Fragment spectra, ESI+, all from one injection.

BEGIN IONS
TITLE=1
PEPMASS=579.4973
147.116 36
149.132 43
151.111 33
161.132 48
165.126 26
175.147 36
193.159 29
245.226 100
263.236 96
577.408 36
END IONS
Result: Tentatively CCCCCCC(O)CC=CCCCCCCCC(=O)OC(CC=CCCCCCCCC(=O)O)CCCCCC or a related isomer (C36H66O5, [M+H]+). Confidence 0.52. tR 381 s.
Structure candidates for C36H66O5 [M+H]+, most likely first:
CCCCCCC(O)CC=CCCCCCCCC(=O)OC(CC=CCCCCCCCC(=O)O)CCCCCC, p=0.10
CCCCCCC(CC=CCCCCCCCC(=O)O)OC(CC=CCCCCCCCC(=O)O)CCCCCC, p=0.07
CCCCCC=CCC(CCCCCCCCC(=O)O)OC(CC=CCCCCC)CCCCCCCCC(=O)O, p=0.05
10-[(Z)-10-hydroxyoctadec-12-enoyl]oxyoctadec-12-enoic acid, CCCCCC=CCC(O)CCCCCCCCC(=O)OC(CC=CCCCCC)CCCCCCCCC(=O)O, p=0.04
CCCCCC=CCCC(CCCCCCCC(=O)O)OC(CCC=CCCCCC)CCCCCCCC(=O)O, p=0.03
not listed, p=0.71
Peak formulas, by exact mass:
m/z 263.236 C18H31O+
m/z 245.226 C18H29+
m/z 193.159 C13H21O+
m/z 175.147 C13H19+
m/z 165.126 C11H17O+
m/z 161.132 C12H17+
m/z 151.111 C10H15O+
m/z 147.116 C11H15+

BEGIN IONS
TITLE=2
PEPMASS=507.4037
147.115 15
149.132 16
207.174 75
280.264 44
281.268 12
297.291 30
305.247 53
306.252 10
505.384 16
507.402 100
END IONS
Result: Tentative composition C31H55O5+. This scan alone may not settle the call. Confidence 0.75. tR 345 s.
Peak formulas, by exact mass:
m/z 507.402 C31H55O5+ precursor
m/z 305.247 C20H33O2+
m/z 207.174 C14H23O+

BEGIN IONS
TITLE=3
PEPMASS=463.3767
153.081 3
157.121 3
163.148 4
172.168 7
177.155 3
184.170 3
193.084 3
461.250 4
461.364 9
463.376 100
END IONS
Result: Ion formula C27H52NaO4+; adduct and structure open. This ion alone may not settle the call. tR 407 s.

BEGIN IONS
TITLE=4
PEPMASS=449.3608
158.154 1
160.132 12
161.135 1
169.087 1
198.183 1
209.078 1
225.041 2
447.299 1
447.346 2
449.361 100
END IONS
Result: Ion formula C26H50NaO4+; adduct and structure open. This ion alone may not settle the call. tR 388 s.

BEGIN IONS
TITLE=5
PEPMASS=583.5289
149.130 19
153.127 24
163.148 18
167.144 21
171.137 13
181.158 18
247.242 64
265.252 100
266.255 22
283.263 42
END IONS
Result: Tentatively 12-(12-hydroxyoctadecanoyloxy)octadecanoic acid, CCCCCCC(O)CCCCCCCCCCC(=O)OC(CCCCCC)CCCCCCCCCCC(=O)O or a related isomer (C36H70O5, [M+H]+). Confidence 0.52. tR 412 s.
Structure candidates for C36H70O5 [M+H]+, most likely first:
12-(12-hydroxyoctadecanoyloxy)octadecanoic acid, CCCCCCC(O)CCCCCCCCCCC(=O)OC(CCCCCC)CCCCCCCCCCC(=O)O, p=0.23
12-(7-hydroxyoctadecanoyloxy)octadecanoic acid, CCCCCCCCCCCC(O)CCCCCC(=O)OC(CCCCCC)CCCCCCCCCCC(=O)O, p=0.08
2-(12-hydroxyoctadecanoyloxy)octadecanoic acid, CCCCCCCCCCCCCCCCC(OC(=O)CCCCCCCCCCC(O)CCCCCC)C(=O)O, p=0.08
2-(18-hydroxyoctadecanoyloxy)octadecanoic acid, CCCCCCCCCCCCCCCCC(OC(=O)CCCCCCCCCCCCCCCCCO)C(=O)O, p=0.04
not listed, p=0.57
Peak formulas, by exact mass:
m/z 283.263 C18H35O2+
m/z 265.252 C18H33O+
m/z 247.242 C18H31+
m/z 181.158 C12H21O+
m/z 167.144 C11H19O+
m/z 163.148 C12H19+
m/z 153.127 C10H17O+

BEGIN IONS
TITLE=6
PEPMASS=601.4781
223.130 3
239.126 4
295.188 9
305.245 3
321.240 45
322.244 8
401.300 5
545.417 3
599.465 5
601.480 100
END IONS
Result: Tentative composition C36H66NaO5+. This scan alone may not settle the call. Confidence 0.71. tR 381 s.
Peak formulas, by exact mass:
m/z 601.480 C36H66NaO5+ precursor
m/z 545.417 C32H58NaO5+ (C4H8 lost)
m/z 321.240 C18H34NaO3+
m/z 305.245 C18H34NaO2+
m/z 295.188 C15H28NaO4+
m/z 239.126 C11H20NaO4+
m/z 223.130 C11H20NaO3+

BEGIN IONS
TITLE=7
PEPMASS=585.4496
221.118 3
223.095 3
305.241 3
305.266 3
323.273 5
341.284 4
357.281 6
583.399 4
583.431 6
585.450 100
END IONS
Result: Ion formula C35H62NaO5+; adduct and structure open. This ion alone may not settle the call. tR 381 s.

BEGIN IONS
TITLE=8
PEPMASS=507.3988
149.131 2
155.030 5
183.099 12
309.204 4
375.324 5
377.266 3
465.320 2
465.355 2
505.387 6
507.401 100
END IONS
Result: Unknown. tR 377 s.

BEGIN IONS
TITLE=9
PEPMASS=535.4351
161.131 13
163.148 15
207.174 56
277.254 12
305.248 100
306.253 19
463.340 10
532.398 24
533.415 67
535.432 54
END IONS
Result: Low-mass fragments fit 163.148 C12H19+. tR 374 s.

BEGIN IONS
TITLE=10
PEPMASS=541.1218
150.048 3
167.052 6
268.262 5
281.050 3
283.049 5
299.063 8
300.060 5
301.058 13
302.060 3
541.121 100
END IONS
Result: No annotation. tR 427 s.

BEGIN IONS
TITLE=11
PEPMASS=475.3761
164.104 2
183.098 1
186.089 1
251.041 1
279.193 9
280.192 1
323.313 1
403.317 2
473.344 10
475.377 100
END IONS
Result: Tentative composition C28H52NaO4+. This ion alone may not settle the call. Confidence 0.82. tR 388 s.
Peak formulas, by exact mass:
m/z 475.377 C28H52NaO4+ precursor
m/z 403.317 C24H44NaO3+ (C4H8O lost)
m/z 279.193 C15H28NaO3+
m/z 183.098 C8H16NaO3+

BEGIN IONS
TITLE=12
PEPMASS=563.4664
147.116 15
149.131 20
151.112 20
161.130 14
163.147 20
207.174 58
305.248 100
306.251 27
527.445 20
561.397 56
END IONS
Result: C35H63O5+; most likely C35H62O5 as [M+H]+. No structure assigned. This scan alone may not settle the call. Confidence 0.84. tR 381 s.
Peak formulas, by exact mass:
m/z 527.445 C35H59O3+ (2 H2O lost)
m/z 305.248 C20H33O2+
m/z 207.174 C14H23O+
m/z 151.112 C10H15O+
m/z 147.116 C11H15+

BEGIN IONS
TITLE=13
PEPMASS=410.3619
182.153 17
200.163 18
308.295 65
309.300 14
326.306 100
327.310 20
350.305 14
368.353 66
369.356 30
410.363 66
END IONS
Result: Tentative composition C25H48NO3+. Confidence 0.80. tR 358 s.
Peak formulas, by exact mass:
m/z 410.363 C25H48NO3+ precursor
m/z 368.353 C23H46NO2+ (C2H2O lost)
m/z 350.305 C22H40NO2+ (C3H8O lost)
m/z 326.306 C20H40NO2+ (C5H8O lost)
m/z 308.295 C20H38NO+
m/z 200.163 C11H22NO2+
m/z 182.153 C11H20NO+

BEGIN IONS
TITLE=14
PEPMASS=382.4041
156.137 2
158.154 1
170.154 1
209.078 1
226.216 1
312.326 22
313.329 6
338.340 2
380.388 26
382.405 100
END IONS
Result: Ion formula C25H52NO+; adduct and structure open. tR 406 s.

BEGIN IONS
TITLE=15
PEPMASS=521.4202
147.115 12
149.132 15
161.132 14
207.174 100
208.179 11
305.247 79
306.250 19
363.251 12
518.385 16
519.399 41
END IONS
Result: Tentative composition C32H57O5+. Confidence 0.53. tR 359 s.
Peak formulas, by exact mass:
m/z 363.251 C22H35O4+
m/z 305.247 C20H33O2+
m/z 207.174 C14H23O+
m/z 161.132 C12H17+

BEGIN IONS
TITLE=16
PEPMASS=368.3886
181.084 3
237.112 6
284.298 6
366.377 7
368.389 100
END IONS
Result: Ion formula C24H50NO+; adduct and structure open. This scan alone may not settle the call. tR 428 s.

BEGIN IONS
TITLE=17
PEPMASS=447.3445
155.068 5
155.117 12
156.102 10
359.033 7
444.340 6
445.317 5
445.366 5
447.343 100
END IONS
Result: Ion formula C26H48NaO4+; adduct and structure open. This ion alone may not settle the call. tR 368 s.

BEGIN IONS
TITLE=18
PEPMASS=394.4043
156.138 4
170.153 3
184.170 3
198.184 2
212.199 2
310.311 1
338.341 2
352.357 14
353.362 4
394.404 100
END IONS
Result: Tentatively N-octyloctadec-9-enamide, CCCCCCCCC=CCCCCCCCC(=O)NCCCCCCCC or a related isomer (C26H51NO, [M+H]+). Confidence 0.50. tR 408 s.
Peak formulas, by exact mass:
m/z 394.404 C26H52NO+ precursor
m/z 352.357 C23H46NO+ (C3H6 lost)
m/z 338.341 C22H44NO+ (C4H8 lost)
m/z 310.311 C20H40NO+ (C6H12 lost)
m/z 184.170 C11H22NO+
m/z 170.153 C10H20NO+
m/z 156.138 C9H18NO+

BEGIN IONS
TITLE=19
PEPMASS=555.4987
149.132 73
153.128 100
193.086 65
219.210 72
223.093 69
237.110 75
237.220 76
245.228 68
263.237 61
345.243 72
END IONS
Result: Tentative composition C34H67O5+. tR 393 s.

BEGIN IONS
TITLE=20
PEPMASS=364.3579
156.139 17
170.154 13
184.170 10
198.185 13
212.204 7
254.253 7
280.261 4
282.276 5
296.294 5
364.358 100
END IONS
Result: A weak lead: FA 18:2 amide of hexylamine, C24H45NO, [M+H]+. Confidence 0.51. tR 353 s.
Peak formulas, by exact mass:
m/z 364.358 C24H46NO+ precursor
m/z 296.294 C19H38NO+ (C5H8 lost)
m/z 198.185 C12H24NO+
m/z 184.170 C11H22NO+
m/z 170.154 C10H20NO+
m/z 156.139 C9H18NO+

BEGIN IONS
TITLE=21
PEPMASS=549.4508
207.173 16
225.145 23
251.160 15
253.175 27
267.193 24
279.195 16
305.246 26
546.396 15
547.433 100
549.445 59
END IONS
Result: No annotation. tR 402 s.

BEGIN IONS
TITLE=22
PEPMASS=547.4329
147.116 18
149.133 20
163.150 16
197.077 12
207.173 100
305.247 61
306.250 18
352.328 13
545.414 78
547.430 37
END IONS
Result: Low-mass fragments fit 147.116 C11H15+. tR 393 s.

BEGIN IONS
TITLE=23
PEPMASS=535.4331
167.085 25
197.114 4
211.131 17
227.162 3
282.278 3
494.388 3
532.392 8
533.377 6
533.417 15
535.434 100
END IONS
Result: Tentative composition C31H60NaO5+. This ion alone may not settle the call. tR 406 s.

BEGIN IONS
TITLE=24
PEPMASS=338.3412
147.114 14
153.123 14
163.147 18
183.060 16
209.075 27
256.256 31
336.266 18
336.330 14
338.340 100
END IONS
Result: Tentative composition C22H44NO+. This scan alone may not settle the call. tR 383 s.

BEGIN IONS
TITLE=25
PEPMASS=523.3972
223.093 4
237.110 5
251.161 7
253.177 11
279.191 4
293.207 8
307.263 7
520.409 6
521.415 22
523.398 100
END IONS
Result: No annotation. tR 375 s.

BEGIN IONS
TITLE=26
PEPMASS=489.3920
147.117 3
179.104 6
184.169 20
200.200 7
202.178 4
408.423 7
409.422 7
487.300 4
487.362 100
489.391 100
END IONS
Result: Tentative composition C29H54NaO4+. This ion alone may not settle the call. tR 406 s.

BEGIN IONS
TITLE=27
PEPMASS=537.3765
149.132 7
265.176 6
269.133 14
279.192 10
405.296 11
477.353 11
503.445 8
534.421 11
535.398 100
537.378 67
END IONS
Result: Ion formula C29H54NaO7+; adduct and structure open. This scan alone may not settle the call. tR 346 s.

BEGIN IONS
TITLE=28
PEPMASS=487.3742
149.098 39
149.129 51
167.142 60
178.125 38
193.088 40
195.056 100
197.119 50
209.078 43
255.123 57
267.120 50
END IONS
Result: Tentative composition C29H52NaO4+. This ion alone may not settle the call. tR 387 s.

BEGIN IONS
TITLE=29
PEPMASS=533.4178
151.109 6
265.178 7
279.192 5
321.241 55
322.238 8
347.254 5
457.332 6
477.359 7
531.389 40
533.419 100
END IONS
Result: Tentative composition C33H57O5+. This scan alone may not settle the call. Confidence 0.68. tR 354 s.
Peak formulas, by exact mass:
m/z 533.419 C33H57O5+ precursor
m/z 477.359 C29H49O5+ (C4H8 lost)
m/z 321.241 C20H33O3+
m/z 265.178 C16H25O3+

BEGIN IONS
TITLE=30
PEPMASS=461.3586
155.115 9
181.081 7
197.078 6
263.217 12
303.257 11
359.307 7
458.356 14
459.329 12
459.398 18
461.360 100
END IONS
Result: Tentative composition C27H50NaO4+. This ion alone may not settle the call. tR 384 s.

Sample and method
Mass spectrometer: maXis
Preparation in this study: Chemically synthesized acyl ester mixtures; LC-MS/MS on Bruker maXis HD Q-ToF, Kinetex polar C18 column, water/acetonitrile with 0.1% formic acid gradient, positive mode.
This injection: run type: standard; material: synthetic acyl ester mixture with fatty acid C20:1; method: LC-MS/MS, maXis Q-ToF, positive mode
Title: Synthetic mixtures of acyl esters
Tags: acyl esters, lipid
